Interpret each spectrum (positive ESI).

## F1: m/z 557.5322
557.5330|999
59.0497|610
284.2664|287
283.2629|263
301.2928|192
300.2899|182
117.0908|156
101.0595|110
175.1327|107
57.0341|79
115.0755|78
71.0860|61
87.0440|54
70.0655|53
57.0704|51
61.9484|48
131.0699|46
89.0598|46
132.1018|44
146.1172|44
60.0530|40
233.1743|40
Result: Ion formula probably C34H70NO4+. The selected precursor is its M+1 isotope peak. The spectrum may be mixed. tR 900 s. Energy setting: 30.

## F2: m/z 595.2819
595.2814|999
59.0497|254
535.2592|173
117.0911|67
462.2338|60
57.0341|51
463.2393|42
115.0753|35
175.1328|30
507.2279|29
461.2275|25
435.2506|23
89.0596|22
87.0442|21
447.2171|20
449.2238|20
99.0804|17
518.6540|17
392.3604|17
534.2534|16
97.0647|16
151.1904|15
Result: Precursor loses C2H4O2 to 535.2592, C5H8O4 to 463.2393. Small ions: 117.0911 C6H13O2+, 115.0753 C6H11O2+, 89.0596 C4H9O2+, 59.0497 C3H7O+, 57.0341 C3H5O+. No formula scored well. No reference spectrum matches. tR 906 s. Energy setting: 30.

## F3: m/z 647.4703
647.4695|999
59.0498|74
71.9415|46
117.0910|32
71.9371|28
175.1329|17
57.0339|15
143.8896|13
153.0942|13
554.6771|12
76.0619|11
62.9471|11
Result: [M+Na]+ of C33H68O10; a weak lead is CCCCCCCCCCCCCCCOCCOCCOCCOCCOCCOCCOCCOCCOCCO or something close to it. Class: Organooxygen compounds. This ion alone may not settle the call. tR 921 s. Energy setting: 30.

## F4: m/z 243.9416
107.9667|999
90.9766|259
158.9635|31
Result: Likely inorganic or metal-containing ion. tR 1082 s. Energy setting: 30.

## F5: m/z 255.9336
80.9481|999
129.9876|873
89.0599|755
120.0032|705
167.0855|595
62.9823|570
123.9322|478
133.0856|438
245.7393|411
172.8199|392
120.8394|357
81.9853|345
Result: Likely inorganic or metal-containing ion. tR 1084 s. Energy setting: 30.

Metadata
Instrument: Thermo Scientific Q Exactive Plus
